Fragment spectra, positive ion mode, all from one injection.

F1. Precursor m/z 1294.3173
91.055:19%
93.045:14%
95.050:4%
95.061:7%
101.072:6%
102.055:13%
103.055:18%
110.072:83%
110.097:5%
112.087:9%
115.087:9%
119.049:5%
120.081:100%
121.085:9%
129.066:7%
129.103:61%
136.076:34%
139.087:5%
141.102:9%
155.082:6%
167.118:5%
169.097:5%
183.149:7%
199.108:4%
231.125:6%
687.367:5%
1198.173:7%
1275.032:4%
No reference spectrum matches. No formula scored well. Low-mass fragments fit 139.087 C7H11N2O+, 129.066 C5H9N2O2+, 120.081 C8H10N+, 115.087 C5H11N2O+, 112.087 C5H10N3+, 110.072 C5H8N3+, 103.055 C8H7+, 102.055 C4H8NO2+, 101.072 C4H9N2O+, 95.061 C5H7N2+, 93.045 C5H5N2+, 91.055 C7H7+. Often a marker: 120.081 (phenylalanine immonium), 110.072 (histidine immonium), 91.055 (benzyl or tropylium); isomers are possible. Retention time: 361 s.

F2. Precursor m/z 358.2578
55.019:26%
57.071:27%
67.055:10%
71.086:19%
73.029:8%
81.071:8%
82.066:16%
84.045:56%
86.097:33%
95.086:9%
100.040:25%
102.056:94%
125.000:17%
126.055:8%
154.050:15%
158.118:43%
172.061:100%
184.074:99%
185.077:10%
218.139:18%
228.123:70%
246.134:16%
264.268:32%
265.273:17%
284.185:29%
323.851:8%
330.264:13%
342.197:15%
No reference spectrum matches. No formula scored well. Precursor loses CO to 330.264. Low-mass fragments fit 126.055 C6H8NO2+, 102.056 C4H8NO2+, 100.040 C4H6NO2+, 95.086 C7H11+, 86.097 C5H12N+, 84.045 C4H6NO+, 82.066 C5H8N+, 81.071 C6H9+, 73.029 C3H5O2+, 71.086 C5H11+, 67.055 C5H7+, 57.071 C4H9+, 55.019 C3H3O+. Often a marker: 84.045 (glutamate or glutamine fragment); isomers are possible. Retention time: 187 s.

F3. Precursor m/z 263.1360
55.055:2%
67.055:3%
73.066:100% = C4H9O+
79.055:3%
81.071:4% = C6H9+
91.055:4% = C7H7+
93.070:3%
95.047:5% = C4H8NaO+
95.086:3%
105.070:4%
107.086:3%
119.086:3%
121.102:2%
133.101:4%
147.117:3%
203.116:2%
236.126:6% = C11H19NNaO3+ (loss of HCN)
263.135:31% = C12H20N2NaO3+ precursor
Tentative composition C12H20N2NaO3+. Another ion of the same compound would help confirm this. Retention time: 156 s.

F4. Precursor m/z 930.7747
67.055:88% = C5H7+
69.071:43% = C5H9+
79.055:49% = C6H7+
81.071:100% = C6H9+
83.086:27% = C6H11+
91.055:34% = C7H7+
93.070:54% = C7H9+
95.050:17% = C6H7O+
95.086:74% = C7H11+
97.102:16% = C7H13+
105.070:19% = C8H9+
107.086:30% = C8H11+
109.102:23% = C8H13+
119.086:15% = C9H11+
121.102:27% = C9H13+
131.086:11% = C10H11+
133.102:10% = C10H13+
135.117:17% = C10H15+
147.118:8% = C11H15+
149.133:10% = C11H17+
261.222:8% = C18H29O+
277.217:17% = C18H29O2+
339.289:9%
597.489:13% = C39H65O4+
599.501:15%
601.520:50% = C39H69O4+
613.480:27%
615.497:19%
Tentative composition C57H104NO8+. Retention time: 310 s.

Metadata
Species: Mus musculus
Acquired on: Q Exactive Plus
Method: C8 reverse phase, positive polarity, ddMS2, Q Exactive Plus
Health: healthy
Extract: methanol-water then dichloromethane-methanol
Treatment: uninfected control
Latitude and longitude as deposited: 35.19 N, 97.44 W
Material: lung tissue
Dataset: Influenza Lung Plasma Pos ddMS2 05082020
